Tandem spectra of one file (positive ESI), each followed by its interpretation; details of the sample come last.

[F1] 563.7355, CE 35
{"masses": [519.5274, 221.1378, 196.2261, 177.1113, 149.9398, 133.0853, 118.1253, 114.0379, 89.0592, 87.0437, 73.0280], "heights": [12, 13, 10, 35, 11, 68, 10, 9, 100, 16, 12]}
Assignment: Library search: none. Formula: undetermined. The spectrum may be mixed. Retention time: 291 s.

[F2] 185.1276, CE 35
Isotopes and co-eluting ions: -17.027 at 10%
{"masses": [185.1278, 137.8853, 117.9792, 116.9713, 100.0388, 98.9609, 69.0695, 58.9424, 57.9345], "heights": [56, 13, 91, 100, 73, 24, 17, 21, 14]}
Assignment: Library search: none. Formula: undetermined. Retention time: 309 s.

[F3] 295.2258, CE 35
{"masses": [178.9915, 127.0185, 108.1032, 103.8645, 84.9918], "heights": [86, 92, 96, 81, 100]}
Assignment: Ion formula probably C18H31O3+. Much of the strong signal is not assigned to this ion. Retention time: 319 s.

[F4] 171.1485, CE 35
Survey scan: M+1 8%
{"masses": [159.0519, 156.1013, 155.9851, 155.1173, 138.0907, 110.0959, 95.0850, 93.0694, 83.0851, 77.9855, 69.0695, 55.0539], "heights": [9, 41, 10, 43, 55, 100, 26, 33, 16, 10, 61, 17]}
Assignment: Likely formula C9H18N2O ([M+H]+, ion C9H19N2O+). Retention time: 320 s.
Fragment ions: m/z 55.0539 C4H7+ (loss of C5H12N2O); m/z 69.0695 C5H9+ (loss of C4H10N2O); m/z 83.0851 C6H11+ (loss of C3H8N2O); m/z 93.0694 C7H9+ (loss of C2H10N2O); m/z 95.0850 C7H11+ (loss of C2H8N2O); m/z 110.0959 C7H12N+ (loss of C2H7NO); m/z 155.1173 C8H15N2O+ (loss of CH4)

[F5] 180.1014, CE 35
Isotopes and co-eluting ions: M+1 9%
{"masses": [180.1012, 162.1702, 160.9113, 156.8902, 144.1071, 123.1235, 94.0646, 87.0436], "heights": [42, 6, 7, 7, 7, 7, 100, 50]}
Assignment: Likely formula C10H13NO2 ([M+H]+, ion C10H14NO2+). Retention time: 324 s.
Fragment ions: m/z 87.0436 C4H7O2+ (loss of C6H7N); m/z 94.0646 C6H8N+ (loss of C4H6O2); m/z 180.1012 C10H14NO2+ precursor
Candidates for C10H14NO2 [M]+, with the chance of each: 2-(4-methylpyridin-1-ium-1-yl)ethyl acetate, CC(=O)OCC[n+]1ccc(C)cc1 12%; not listed 88%

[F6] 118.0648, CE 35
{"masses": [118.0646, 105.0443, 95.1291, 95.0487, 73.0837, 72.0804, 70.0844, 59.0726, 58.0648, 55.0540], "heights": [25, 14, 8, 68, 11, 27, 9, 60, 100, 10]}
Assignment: Composition C8H8N+; not identified further. The spectrum may be mixed. Retention time: 324 s.

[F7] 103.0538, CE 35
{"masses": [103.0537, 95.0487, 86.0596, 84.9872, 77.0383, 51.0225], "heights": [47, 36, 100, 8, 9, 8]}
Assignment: Composition C8H7+; not identified further. May be an in-source fragment. Much of the strong signal is not assigned to this ion. Retention time: 325 s.

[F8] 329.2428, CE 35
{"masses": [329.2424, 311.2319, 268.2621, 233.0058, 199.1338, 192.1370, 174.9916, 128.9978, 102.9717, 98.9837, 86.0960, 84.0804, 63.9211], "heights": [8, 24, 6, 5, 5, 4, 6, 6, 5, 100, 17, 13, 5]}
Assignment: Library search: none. Formula: undetermined. The spectrum may be mixed. Retention time: 333 s.

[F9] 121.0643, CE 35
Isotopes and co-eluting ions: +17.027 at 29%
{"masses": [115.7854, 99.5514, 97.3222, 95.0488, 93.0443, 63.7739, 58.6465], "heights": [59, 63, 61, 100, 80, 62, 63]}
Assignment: Composition C8H9O+; not identified further. This scan alone may not settle the call. Much of the strong signal is not assigned to this ion. Retention time: 338 s.

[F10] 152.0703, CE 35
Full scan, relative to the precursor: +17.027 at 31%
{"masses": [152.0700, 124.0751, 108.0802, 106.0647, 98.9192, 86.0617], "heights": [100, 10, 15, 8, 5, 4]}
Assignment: Likely formula C8H9NO2 ([M+H]+, ion C8H10NO2+). Retention time: 339 s.
Fragment ions: m/z 106.0647 C7H8N+ (loss of CH2O2); m/z 108.0802 C7H10N+ (loss of CO2); m/z 124.0751 C7H10NO+ (loss of CO); m/z 152.0700 C8H10NO2+ precursor

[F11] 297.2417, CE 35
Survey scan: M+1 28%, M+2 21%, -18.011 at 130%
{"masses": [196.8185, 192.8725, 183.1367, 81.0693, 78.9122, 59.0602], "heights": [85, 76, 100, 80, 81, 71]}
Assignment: A weak lead: FA 18:2;O, C18H32O3, [M+H]+. Much of the strong signal is not assigned to this ion. Retention time: 340 s.

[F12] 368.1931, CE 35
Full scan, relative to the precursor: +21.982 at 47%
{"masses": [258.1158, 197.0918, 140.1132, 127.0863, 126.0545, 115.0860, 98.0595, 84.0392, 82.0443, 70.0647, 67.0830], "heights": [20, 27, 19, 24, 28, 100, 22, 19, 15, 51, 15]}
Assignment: Likely formula C16H25N5O5 ([M+H]+, ion C16H26N5O5+). Retention time: 344 s.
Fragment ions: m/z 70.0647 C4H8N+; m/z 98.0595 C5H8NO+; m/z 115.0860 C5H11N2O+; m/z 126.0545 C6H8NO2+; m/z 127.0863 C6H11N2O+; m/z 197.0918 C9H13N2O3+ (loss of C7H13N3O2)
Candidates for C16H25N5O5 [M+H]+, with the chance of each: CC(NC(=O)C1CCCN1C=O)C(=O)NCC(=O)N1CCCC1C(N)=O (in silico) 20%; not listed 80%

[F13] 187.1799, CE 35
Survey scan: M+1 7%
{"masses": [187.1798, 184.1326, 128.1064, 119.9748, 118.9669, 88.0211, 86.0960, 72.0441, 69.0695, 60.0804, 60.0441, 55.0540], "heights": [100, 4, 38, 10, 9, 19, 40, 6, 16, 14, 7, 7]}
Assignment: Likely formula C10H23N2O ([M]+, ion C10H23N2O+). Retention time: 349 s.
Fragment ions: m/z 55.0540 C4H7+ (loss of C6H16N2O); m/z 60.0441 C2H6NO+ (loss of C8H17N); m/z 60.0804 C3H10N+ (loss of C7H13NO); m/z 69.0695 C5H9+ (loss of C5H14N2O); m/z 72.0441 C3H6NO+ (loss of C7H17N); m/z 86.0960 C5H12N+ (loss of C5H11NO); m/z 128.1064 C7H14NO+ (loss of C3H9N); m/z 187.1798 C10H23N2O+ precursor
Candidates for C10H23N2O [M]+, with the chance of each: 5-acetamidopentyl(trimethyl)azanium, CC(=O)NCCCCC[N+](C)(C)C 36%; not listed 64%

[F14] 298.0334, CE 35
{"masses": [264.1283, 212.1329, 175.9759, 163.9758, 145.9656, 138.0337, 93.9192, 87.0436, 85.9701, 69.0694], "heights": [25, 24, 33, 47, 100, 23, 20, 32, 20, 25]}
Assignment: Likely inorganic or metal-containing ion. Retention time: 353 s.

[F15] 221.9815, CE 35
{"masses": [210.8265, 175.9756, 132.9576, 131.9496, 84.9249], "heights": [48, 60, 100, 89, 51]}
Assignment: Likely inorganic or metal-containing ion. Retention time: 356 s.

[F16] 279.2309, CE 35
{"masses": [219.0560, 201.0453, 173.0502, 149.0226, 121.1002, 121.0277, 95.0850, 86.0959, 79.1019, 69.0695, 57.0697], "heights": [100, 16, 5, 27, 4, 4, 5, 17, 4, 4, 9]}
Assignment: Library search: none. Formula: undetermined. The spectrum may be mixed. Retention time: 357 s.

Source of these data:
Sample origin: Homo sapiens
MS platform: Obitrap ID-X Tribrid
Sample: decomposition stage: Skeletonised; method: HILIC, positive ESI, metabolomics; material: tibial bone; time: 872 days post-mortem; clinical group: deceased body donor
Title: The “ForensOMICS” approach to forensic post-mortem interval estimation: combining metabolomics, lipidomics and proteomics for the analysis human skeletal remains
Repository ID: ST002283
